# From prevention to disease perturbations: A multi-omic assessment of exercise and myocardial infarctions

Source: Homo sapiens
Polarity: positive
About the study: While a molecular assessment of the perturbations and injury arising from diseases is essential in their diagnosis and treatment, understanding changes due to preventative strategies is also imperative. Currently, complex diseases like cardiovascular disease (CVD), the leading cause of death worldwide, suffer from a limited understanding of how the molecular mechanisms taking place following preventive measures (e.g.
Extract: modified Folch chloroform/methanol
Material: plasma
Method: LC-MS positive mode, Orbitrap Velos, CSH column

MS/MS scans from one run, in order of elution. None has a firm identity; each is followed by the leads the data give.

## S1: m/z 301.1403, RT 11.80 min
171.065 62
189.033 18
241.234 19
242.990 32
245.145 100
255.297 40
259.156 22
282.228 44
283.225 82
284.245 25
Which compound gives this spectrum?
Composition C16H22NaO4+; not identified further. A better scan would help confirm this.

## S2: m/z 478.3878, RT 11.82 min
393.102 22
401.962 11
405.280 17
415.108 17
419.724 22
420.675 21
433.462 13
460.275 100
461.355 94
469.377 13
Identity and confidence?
Ion formula probably C29H52NO4+. Much of the strong signal is not assigned to this ion.

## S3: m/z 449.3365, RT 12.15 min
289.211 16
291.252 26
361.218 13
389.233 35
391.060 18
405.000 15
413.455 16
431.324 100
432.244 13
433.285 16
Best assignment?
Ion formula probably C26H45N2O4+.

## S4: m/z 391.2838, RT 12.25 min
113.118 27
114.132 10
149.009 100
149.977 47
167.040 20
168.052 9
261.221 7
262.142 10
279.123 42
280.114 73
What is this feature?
Composition C24H39O4+; not identified further. A better scan would help confirm this. Much of the strong signal is not assigned to this ion.

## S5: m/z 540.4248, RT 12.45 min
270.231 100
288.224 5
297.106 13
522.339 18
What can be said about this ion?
Composition C31H58NO6+; not identified further. A better scan would help confirm this. Much of the strong signal is not assigned to this ion.

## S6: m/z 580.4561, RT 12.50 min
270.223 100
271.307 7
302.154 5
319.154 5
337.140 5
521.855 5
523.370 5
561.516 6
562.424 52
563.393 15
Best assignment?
Ion formula probably C34H62NO6+. A better scan would help confirm this.
Peak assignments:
  270.223: C19H28N+
  319.154: C18H23O5+
  562.424: C34H58O6+•

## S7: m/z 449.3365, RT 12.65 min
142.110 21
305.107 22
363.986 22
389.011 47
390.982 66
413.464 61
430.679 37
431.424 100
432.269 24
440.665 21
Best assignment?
Ion formula probably C26H45N2O4+. A better scan would help confirm this. Much of the strong signal is not assigned to this ion.

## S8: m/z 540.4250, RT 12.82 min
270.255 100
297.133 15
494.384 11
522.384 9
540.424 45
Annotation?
Ion formula probably C31H58NO6+. A better scan would help confirm this.
Peak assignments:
  297.133: C15H21O6+
  494.384: C29H52NO5+ (C2H6O lost)
  540.424: C31H58NO6+ precursor

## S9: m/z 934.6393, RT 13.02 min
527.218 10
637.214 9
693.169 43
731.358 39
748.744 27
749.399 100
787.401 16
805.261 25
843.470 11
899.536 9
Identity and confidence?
Ion formula probably C56H88NO10+. A better scan would help confirm this. Much of the strong signal is not assigned to this ion.

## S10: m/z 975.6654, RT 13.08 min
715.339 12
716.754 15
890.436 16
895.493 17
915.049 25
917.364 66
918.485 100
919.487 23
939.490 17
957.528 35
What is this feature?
Ion formula probably C58H91N2O10+. Another ion of the same compound would help confirm this. Much of the strong signal is not assigned to this ion.

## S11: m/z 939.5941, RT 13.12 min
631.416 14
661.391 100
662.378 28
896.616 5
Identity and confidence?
[M+Na]+ of C56H84O10; best candidate, uncertain: CC(C)(C)c1cc(CCC(=O)OCC(CO)(COC(=O)CCc2cc(C(C)(C)C)c(O)c(C(C)(C)C)c2)COC(=O)CCc2cc(C(C)(C)C)c(O)c(C(C)(C)C)c2)cc(C(C)(C)C)c1O. Another ion of the same compound would help confirm this.
Peak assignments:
  631.416: C35H60NaO8+

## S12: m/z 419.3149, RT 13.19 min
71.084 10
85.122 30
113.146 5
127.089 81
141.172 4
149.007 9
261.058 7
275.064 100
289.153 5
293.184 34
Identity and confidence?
Ion formula probably C26H43O4+. A better scan would help confirm this. Much of the strong signal is not assigned to this ion.

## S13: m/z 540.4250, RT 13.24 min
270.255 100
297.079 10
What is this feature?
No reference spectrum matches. Ranked ion formulas (unconfirmed): C31H58NO6+ (score 0.54, explains 82%).

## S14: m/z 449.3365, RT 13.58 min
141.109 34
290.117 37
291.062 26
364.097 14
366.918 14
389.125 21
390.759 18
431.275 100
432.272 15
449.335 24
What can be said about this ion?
Ion formula probably C26H45N2O4+. A better scan would help confirm this. Much of the strong signal is not assigned to this ion.

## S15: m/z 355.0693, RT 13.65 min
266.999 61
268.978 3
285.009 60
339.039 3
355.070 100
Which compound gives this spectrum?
Likely siloxane background ion.

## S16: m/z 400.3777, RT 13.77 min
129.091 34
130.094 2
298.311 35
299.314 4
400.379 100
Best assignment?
Ion formula probably C24H50NO3+.
Peak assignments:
  129.091: C7H13O2+
  298.311: C19H40NO+ (C5H10O2 lost)
  400.379: C24H50NO3+ precursor

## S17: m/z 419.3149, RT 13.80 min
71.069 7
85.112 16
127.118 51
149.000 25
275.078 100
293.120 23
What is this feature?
Ion formula probably C26H43O4+. A better scan would help confirm this. Much of the strong signal is not assigned to this ion.

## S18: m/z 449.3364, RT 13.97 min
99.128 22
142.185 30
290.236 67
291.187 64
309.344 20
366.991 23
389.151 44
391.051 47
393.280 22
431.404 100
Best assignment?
Ion formula probably C26H45N2O4+. A better scan would help confirm this. Much of the strong signal is not assigned to this ion.

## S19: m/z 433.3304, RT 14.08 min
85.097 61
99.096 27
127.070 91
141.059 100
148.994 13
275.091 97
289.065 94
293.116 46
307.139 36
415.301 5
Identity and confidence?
Ion formula probably C27H45O4+. A better scan would help confirm this. Much of the strong signal is not assigned to this ion.

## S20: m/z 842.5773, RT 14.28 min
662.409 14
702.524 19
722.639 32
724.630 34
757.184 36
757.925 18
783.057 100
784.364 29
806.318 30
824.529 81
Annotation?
Ion formula probably C50H76N5O6+. Another ion of the same compound would help confirm this. Much of the strong signal is not assigned to this ion.

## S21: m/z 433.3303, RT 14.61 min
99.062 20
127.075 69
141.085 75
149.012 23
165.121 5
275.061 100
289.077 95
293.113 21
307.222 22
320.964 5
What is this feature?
Ion formula probably C27H45O4+. A better scan would help confirm this. Much of the strong signal is not assigned to this ion.

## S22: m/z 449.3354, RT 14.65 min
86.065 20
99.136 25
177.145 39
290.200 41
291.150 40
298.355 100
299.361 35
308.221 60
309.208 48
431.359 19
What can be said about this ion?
Ion formula probably C26H45N2O4+. A better scan would help confirm this. Much of the strong signal is not assigned to this ion.

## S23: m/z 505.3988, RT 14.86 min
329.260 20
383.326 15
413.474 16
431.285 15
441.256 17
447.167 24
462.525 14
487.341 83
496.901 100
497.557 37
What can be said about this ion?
Ion formula probably C30H53N2O4+. A better scan would help confirm this. Much of the strong signal is not assigned to this ion.

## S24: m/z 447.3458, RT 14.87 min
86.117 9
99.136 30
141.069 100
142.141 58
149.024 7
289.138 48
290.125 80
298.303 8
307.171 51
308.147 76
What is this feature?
Ion formula probably C28H47O4+. Much of the strong signal is not assigned to this ion.

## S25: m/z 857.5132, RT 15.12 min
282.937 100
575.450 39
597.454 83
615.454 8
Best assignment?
Ion formula probably C43H79NaO13P+. A better scan would help confirm this.
Peak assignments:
  575.450: C32H63O8+
  615.454: C36H65NaO4P+

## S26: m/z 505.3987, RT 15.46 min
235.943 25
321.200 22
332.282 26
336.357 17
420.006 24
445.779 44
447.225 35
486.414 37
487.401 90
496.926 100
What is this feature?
Likely siloxane background ion. A better scan would help confirm this.

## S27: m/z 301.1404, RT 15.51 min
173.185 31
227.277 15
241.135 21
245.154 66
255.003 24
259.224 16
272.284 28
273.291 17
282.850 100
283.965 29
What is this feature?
Ion formula probably C16H22NaO4+. A better scan would help confirm this.

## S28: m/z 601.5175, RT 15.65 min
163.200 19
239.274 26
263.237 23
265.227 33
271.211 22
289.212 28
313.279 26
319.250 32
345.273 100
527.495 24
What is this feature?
Ion formula probably C39H69O4+. Much of the strong signal is not assigned to this ion.

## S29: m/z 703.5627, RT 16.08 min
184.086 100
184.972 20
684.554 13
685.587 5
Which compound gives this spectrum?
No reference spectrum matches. Ranked ion formulas (unconfirmed): C40H80O7P+ (score 0.12, explains 74%).

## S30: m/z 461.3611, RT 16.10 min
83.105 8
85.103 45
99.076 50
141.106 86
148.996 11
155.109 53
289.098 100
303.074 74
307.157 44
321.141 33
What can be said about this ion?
Composition C29H49O4+; not identified further. A better scan would help confirm this. Much of the strong signal is not assigned to this ion.
